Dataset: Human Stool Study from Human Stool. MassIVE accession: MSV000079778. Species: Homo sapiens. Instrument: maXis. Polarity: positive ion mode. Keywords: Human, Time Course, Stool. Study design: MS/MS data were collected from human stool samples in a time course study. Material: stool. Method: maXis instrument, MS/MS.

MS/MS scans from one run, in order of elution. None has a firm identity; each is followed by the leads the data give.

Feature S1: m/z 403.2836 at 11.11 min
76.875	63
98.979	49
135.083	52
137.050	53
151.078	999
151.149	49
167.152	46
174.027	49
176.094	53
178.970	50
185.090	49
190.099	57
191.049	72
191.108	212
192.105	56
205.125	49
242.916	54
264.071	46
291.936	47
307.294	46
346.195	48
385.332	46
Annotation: Tentative composition C25H39O4+. (p = 0.54).
Annotated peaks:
- 205.125 C13H17O2+
- 191.108 C12H15O2+
- 151.149 C11H19+
- 151.078 C9H11O2+

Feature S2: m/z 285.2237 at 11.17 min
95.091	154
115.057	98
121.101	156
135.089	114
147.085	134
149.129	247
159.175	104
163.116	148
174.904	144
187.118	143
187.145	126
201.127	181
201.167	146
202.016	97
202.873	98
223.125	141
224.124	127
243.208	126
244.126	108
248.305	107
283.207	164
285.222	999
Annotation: Tentative composition C20H29O+. A better scan would help confirm this.

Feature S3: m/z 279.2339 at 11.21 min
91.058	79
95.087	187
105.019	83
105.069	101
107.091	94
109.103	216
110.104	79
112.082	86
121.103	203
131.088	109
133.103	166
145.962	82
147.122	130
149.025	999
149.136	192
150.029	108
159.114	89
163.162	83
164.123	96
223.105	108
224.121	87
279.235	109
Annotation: Ion formula C18H31O2+; adduct and structure open. A better scan would help confirm this. Much of the strong signal is not assigned to this ion.

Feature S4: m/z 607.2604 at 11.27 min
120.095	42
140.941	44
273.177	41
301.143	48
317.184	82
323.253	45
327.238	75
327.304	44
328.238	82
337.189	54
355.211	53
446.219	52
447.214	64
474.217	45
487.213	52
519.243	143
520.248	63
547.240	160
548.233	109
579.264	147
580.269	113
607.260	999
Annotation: Precursor loses CO to 579.264, C2H4O2 to 547.240. No formula scored well. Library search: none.

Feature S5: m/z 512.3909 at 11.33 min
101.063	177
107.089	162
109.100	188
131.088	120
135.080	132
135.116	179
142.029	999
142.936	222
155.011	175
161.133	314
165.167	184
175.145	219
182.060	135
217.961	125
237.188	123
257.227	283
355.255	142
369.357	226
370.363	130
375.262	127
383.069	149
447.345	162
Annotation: Tentative composition C29H55NO4P+. A better scan would help confirm this.

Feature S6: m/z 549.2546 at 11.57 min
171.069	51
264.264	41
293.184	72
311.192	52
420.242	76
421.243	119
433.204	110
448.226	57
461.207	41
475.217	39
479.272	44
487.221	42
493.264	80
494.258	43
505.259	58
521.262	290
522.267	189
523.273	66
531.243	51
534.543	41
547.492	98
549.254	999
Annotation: Precursor loses H2O to 531.243, CO to 521.262. No formula scored well. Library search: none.

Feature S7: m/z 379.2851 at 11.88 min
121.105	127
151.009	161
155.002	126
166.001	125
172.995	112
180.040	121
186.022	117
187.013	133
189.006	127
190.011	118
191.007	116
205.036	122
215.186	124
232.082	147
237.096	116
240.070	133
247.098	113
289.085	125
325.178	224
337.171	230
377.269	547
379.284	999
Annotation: Tentative composition C23H39O4+. A better scan would help confirm this. Much of the strong signal is not assigned to this ion.

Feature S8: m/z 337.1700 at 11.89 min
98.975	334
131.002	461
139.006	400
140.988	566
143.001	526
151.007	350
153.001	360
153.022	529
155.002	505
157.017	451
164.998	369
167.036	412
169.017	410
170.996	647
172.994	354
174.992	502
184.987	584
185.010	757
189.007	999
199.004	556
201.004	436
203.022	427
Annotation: Likely metal adduct ion. (p = 0.62)

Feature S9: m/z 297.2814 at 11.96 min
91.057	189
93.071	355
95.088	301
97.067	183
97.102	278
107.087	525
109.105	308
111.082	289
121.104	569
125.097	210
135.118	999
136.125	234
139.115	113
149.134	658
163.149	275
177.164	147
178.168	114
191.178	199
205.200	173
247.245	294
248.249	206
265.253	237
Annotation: Tentatively the lipid FA 18:1 methyl ester (C19H36O2, [M+H]+). (p = 0.55).
Annotated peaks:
- 265.253 C18H33O+
- 247.245 C18H31+
- 163.149 C12H19+
- 149.134 C11H17+
- 135.118 C10H15+
- 125.097 C8H13O+
- 111.082 C7H11O+
- 107.087 C8H11+
- 97.102 C7H13+
- 97.067 C6H9O+
- 93.071 C7H9+

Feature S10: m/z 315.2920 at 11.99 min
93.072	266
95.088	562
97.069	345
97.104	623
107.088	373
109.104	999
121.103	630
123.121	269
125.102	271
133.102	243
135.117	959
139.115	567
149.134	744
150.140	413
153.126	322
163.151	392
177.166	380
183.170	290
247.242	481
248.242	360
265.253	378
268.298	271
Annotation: Tentative composition C19H39O3+. A better scan would help confirm this. Much of the strong signal is not assigned to this ion.

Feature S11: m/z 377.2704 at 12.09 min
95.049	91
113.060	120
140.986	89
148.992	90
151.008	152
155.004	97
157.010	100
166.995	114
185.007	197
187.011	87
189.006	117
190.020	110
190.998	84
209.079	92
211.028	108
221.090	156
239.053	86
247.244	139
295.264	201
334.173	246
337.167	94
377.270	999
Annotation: Tentative composition C23H37O4+. A better scan would help confirm this.

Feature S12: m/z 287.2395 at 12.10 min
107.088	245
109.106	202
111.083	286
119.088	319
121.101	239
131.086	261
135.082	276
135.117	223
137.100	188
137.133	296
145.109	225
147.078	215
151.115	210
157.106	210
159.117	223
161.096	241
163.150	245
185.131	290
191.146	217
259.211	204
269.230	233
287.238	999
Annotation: Tentative composition C20H31O+.

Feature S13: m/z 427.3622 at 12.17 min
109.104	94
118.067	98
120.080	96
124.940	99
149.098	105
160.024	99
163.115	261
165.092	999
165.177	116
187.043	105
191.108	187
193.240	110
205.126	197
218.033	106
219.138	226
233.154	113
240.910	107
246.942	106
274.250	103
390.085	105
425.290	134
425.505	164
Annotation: Ion formula C29H47O2+; adduct and structure open. A better scan would help confirm this. (p = 0.90).
Annotated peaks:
- 233.154 C15H21O2+
- 219.138 C14H19O2+
- 191.108 C12H15O2+
- 165.092 C10H13O2+
- 149.098 C10H13O+

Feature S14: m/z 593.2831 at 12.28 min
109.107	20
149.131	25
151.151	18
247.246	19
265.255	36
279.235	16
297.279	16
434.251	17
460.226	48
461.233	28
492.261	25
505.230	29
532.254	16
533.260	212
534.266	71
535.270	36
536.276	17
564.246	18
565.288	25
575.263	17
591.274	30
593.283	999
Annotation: Tentative composition C35H37N4O5+. A better scan would help confirm this. (p = 0.63).
Annotated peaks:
- 593.283 C35H37N4O5+ (precursor)
- 575.263 C35H35N4O4+
- 565.288 C34H37N4O4+
- 535.270 C33H35N4O3+
- 533.260 C33H33N4O3+
- 505.230 C31H29N4O3+
- 492.261 C33H34NO3+
- 434.251 C31H32NO+
- 149.131 C6H17N2O2+

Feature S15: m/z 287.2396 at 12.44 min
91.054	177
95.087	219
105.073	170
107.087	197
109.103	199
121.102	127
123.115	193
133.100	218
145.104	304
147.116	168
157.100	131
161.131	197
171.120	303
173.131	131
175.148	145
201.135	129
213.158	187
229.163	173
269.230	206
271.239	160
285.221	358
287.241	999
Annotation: Tentative composition C20H31O+.

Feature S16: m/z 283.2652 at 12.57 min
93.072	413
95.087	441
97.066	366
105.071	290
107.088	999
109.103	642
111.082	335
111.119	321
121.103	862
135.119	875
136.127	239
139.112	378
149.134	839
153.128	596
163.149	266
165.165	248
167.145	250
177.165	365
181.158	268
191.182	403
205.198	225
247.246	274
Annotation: Ion formula C18H35O2+; adduct and structure open. A better scan would help confirm this. (p = 0.93).
Annotated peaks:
- 181.158 C12H21O+
- 167.145 C11H19O+
- 165.165 C12H21+
- 153.128 C10H17O+
- 149.134 C11H17+
- 139.112 C9H15O+
- 135.119 C10H15+
- 121.103 C9H13+
- 111.119 C8H15+
- 111.082 C7H11O+
- 109.103 C8H13+
- 107.088 C8H11+
- 105.071 C8H9+
- 97.066 C6H9O+
- 95.087 C7H11+
- 93.072 C7H9+

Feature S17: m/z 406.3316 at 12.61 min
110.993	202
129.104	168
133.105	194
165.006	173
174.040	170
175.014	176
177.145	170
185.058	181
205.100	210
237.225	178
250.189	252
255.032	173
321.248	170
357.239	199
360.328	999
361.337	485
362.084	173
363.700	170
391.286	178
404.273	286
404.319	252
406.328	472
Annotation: Tentative composition C25H44NO3+. Much of the strong signal is not assigned to this ion.

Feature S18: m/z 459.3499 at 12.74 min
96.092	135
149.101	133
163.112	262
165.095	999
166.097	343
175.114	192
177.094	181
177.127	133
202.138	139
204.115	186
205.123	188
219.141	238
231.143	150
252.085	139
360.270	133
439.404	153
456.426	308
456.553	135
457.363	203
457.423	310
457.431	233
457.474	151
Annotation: Tentative composition C29H47O4+. A better scan would help confirm this. Much of the strong signal is not assigned to this ion.

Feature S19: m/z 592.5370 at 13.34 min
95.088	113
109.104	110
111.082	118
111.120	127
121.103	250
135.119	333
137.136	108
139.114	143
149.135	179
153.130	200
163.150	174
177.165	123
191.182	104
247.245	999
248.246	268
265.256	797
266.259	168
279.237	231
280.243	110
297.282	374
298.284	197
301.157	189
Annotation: Fragments with one fitting formula: 163.150 C12H19+, 153.130 C10H17O+, 149.135 C11H17+, 121.103 C9H13+, 95.088 C7H11+. No formula scored well. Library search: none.

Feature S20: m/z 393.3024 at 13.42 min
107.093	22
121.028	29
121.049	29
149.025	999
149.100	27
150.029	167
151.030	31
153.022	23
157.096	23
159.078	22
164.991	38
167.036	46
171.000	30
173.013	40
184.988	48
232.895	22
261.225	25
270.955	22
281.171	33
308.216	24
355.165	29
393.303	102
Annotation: Tentative composition C22H42NaO4+. A better scan would help confirm this. Much of the strong signal is not assigned to this ion.

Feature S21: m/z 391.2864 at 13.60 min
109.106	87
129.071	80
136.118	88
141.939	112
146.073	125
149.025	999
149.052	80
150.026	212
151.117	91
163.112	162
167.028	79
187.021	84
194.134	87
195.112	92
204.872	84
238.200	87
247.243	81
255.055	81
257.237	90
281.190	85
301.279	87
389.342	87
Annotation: Tentative composition C24H39O4+. Class: Benzene and substituted derivatives. (p = 0.66).
Annotated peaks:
- 247.243 C18H31+
- 163.112 C11H15O+
- 149.025 C8H5O3+
- 129.071 C10H9+

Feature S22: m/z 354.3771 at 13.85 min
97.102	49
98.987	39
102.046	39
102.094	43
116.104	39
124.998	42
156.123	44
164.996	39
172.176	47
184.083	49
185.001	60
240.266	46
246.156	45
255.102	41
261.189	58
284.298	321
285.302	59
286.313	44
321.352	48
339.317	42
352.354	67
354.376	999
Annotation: Tentative composition C23H48NO+. A better scan would help confirm this.
